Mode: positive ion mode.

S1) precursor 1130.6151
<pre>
81.0698 / 0.05 [C6H9+]
83.0855 / 0.07 [C6H11+]
85.1011 / 0.08 [C6H13+]
95.0855 / 0.14 [C7H11+]
97.1012 / 0.05 [C7H13+]
109.1012 / 0.08 [C8H13+]
123.1169 / 0.05 [C9H15+]
137.1324 / 0.03
191.0013 / 0.03
239.2369 / 0.33 [C16H31O+]
257.2475 / 0.06 [C16H33O2+]
313.2735 / 1.00 [C19H37O3+]
331.2841 / 0.39 [C19H39O4+]
539.2875 / 0.04
</pre>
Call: A weak lead: SQMG 16:0, C25H48O11S, [2M+NH4]+. This ion alone may not settle the call. (p = 0.61). RT 15.8 min.

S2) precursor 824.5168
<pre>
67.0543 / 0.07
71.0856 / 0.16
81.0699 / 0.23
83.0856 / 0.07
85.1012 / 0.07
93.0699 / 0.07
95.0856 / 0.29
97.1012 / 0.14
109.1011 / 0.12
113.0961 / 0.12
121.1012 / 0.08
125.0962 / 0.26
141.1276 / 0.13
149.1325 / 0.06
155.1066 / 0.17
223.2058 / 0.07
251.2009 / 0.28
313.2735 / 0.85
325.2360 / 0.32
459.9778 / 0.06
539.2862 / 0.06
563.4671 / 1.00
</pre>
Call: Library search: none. No confident formula. By mass alone: 155.1066 C9H15O2+, 149.1325 C11H17+, 141.1276 C9H17O+, 125.0962 C8H13O+, 121.1012 C9H13+, 113.0961 C7H13O+, 109.1011 C8H13+, 97.1012 C7H13+, 95.0856 C7H11+, 93.0699 C7H9+, 85.1012 C6H13+, 83.0856 C6H11+, 81.0699 C6H9+, 71.0856 C5H11+, 67.0543 C5H7+. RT 15.9 min.

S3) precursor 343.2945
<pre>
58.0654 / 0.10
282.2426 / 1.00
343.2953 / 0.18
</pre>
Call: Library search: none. Ranked ion formulas (unconfirmed): C19H39N2O3+ 0.65. If C19H39N2O3+: fragment formulas: 282.2426 C17H32NO2+, 58.0654 C3H8N+. RT 15.9 min.

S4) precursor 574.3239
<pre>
57.0702 / 0.19 [C4H9+]
67.0544 / 0.03
69.0700 / 0.03
71.0856 / 0.17 [C5H11+]
75.0441 / 0.02
81.0699 / 0.08 [C6H9+]
83.0855 / 0.10 [C6H11+]
85.1012 / 0.17 [C6H13+]
95.0855 / 0.20 [C7H11+]
97.1012 / 0.07 [C7H13+]
99.1168 / 0.03
109.1012 / 0.13 [C8H13+]
111.1168 / 0.02
123.1167 / 0.07 [C9H15+]
137.1326 / 0.03
191.0010 / 0.03
239.2369 / 0.38 [C16H31O+]
257.2475 / 0.07 [C16H33O2+]
313.2735 / 1.00 [C19H37O3+]
331.2840 / 0.12 [C19H39O4+]
539.2878 / 0.02
</pre>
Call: A weak lead: SQMG 16:0, C25H48O11S, [M+NH4]+. (p = 0.59). RT 15.9 min.

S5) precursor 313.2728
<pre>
55.0545 / 0.03 [C4H7+]
57.0338 / 0.18 [C3H5O+]
57.0702 / 0.47 [C4H9+]
58.0654 / 0.14
67.0543 / 0.05 [C5H7+]
69.0699 / 0.12 [C5H9+]
71.0855 / 0.39 [C5H11+]
81.0699 / 0.16 [C6H9+]
83.0855 / 0.18 [C6H11+]
85.1011 / 0.31 [C6H13+]
95.0855 / 0.29 [C7H11+]
97.1012 / 0.09 [C7H13+]
99.0916 / 0.05
109.1011 / 0.12 [C8H13+]
123.1168 / 0.05 [C9H15+]
239.2377 / 0.07 [C16H31O+]
252.1954 / 0.03
257.2473 / 0.10 [C16H33O2+]
268.2636 / 0.06
282.2428 / 0.59
296.2581 / 0.08
313.2718 / 1.00 [C19H37O3+ precursor]
</pre>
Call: The ion is C19H37O3+. Likely class: Glycerolipids. (p = 1.00). RT 15.9 min.

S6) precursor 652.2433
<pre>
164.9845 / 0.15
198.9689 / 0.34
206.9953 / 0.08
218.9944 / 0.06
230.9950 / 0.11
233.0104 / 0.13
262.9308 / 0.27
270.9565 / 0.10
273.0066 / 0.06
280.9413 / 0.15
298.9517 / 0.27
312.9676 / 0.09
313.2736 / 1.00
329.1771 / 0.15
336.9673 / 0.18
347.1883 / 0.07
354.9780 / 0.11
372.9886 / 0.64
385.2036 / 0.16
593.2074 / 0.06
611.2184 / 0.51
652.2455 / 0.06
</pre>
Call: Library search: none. No confident formula. RT 15.9 min.

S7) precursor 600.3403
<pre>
67.0544 / 0.06 [C5H7+]
69.0699 / 0.11 [C5H9+]
81.0699 / 0.27 [C6H9+]
83.0855 / 0.27 [C6H11+]
93.0700 / 0.10 [C7H9+]
95.0855 / 0.37 [C7H11+]
97.1013 / 0.26 [C7H13+]
109.1013 / 0.24 [C8H13+]
121.1012 / 0.41 [C9H13+]
123.1170 / 0.08 [C9H15+]
135.1170 / 0.32 [C10H15+]
149.1327 / 0.11 [C11H17+]
163.1486 / 0.06 [C12H19+]
243.8537 / 0.05
247.2422 / 0.65 [C18H31+]
265.2524 / 1.00 [C18H33O+]
283.2632 / 0.08 [C18H35O2+]
339.2895 / 0.89 [C21H39O3+]
345.3510 / 0.06 [C25H45+]
350.2307 / 0.05
357.3004 / 0.27 [C21H41O4+]
564.7203 / 0.06
</pre>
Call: A weak lead: SQMG 18:1, C27H50O11S, [M+NH4]+. (p = 0.56). RT 16.1 min.

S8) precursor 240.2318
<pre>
50.9470 / 0.01
55.0627 / 0.01
57.0701 / 0.04 [C4H9+]
71.0856 / 0.03 [C5H11+]
81.0698 / 0.02 [C6H9+]
85.1011 / 0.02 [C6H13+]
88.9858 / 0.02
95.0854 / 0.02 [C7H11+]
108.0807 / 0.07 [C7H10N+]
109.1012 / 0.04 [C8H13+]
110.1001 / 0.02
127.0939 / 0.02
133.0759 / 0.08
159.8849 / 0.02
183.1743 / 0.07 [C12H23O+]
240.2321 / 1.00 [C15H30NO+ precursor]
</pre>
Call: Best ion formula, uncertain: C15H30NO+. (p = 0.51). RT 16.2 min.

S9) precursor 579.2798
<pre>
99.1192 / 0.04
137.0378 / 0.05
230.9935 / 0.06 [C6H8NaO6S+]
249.0047 / 0.06 [C6H10NaO7S+]
353.2658 / 1.00 [C19H38NaO4+]
407.3360 / 0.05 [C22H47O6+]
409.4805 / 0.04
506.2217 / 0.05
579.2795 / 0.24 [C25H48NaO11S+ precursor]
</pre>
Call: Probably SQMG 16:0, C25H48O11S, as [M+Na]+. (p = 0.71). RT 16.3 min.

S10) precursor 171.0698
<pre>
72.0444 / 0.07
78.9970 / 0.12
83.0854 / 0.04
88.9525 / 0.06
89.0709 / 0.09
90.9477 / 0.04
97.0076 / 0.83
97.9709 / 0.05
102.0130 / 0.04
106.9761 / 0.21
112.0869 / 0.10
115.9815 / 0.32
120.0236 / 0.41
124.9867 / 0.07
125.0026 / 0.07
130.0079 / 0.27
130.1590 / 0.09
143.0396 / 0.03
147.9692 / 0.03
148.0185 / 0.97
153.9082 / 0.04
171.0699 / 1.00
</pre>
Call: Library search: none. No confident formula. By mass alone: 112.0869 C5H10N3+. RT 16.5 min.

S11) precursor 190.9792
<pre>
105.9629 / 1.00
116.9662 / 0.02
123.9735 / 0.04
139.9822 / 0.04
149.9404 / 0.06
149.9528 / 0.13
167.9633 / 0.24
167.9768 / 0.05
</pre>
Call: Likely inorganic or metal-containing ion. (p = 0.80). RT 16.7 min.

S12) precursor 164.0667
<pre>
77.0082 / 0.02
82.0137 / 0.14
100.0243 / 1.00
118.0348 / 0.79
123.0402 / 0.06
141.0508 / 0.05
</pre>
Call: Probably not a sample metabolite as such: magnesium adduct ion, MgC6H10N3O+. (p = 0.56). RT 16.7 min.

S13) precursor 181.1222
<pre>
56.9651 / 0.04
79.0541 / 0.01 [C6H7+]
81.0699 / 0.03 [C6H9+]
93.0699 / 0.05 [C7H9+]
95.0855 / 0.07 [C7H11+]
97.0647 / 0.01 [C6H9O+]
107.0855 / 0.11 [C8H11+]
109.1012 / 0.02 [C8H13+]
111.9683 / 0.03
116.9719 / 0.11
119.0855 / 0.01 [C9H11+]
121.1012 / 0.09 [C9H13+]
123.0804 / 0.03 [C8H11O+]
125.0596 / 0.02 [C7H9O2+]
129.9789 / 0.03
135.1168 / 0.19 [C10H15+]
139.0754 / 0.05 [C8H11O2+]
139.9879 / 0.02
145.1013 / 0.04 [C11H13+]
153.1276 / 0.02 [C10H17O+]
163.1117 / 0.16 [C11H15O+]
181.1223 / 1.00 [C11H17O2+ precursor]
</pre>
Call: Likely Dihydroactinidiolide, CC1(C)CCCC2(C)OC(=O)C=C12 or a close isomer (C11H16O2, [M+H]+). Likely class: Benzofurans. (p = 0.76). RT 17.0 min.
Possible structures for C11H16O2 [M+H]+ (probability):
Dihydroactinidiolide, CC1(C)CCCC2(C)OC(=O)C=C12, p=41%
none of these, p=59%

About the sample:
Listed for the study as a whole: Synechococcus, environmental samples
Instrument: Q Exactive
Preparation in this study: Positive mode LC-MS/MS on a Q Exactive; marine dissolved organic matter and algal extracts.
Sample: method: positive mode MS/MS, Q Exactive
Title: DOM Interlab-LCMS 2021 - lab22
Keywords: interlab study, DOM
MassIVE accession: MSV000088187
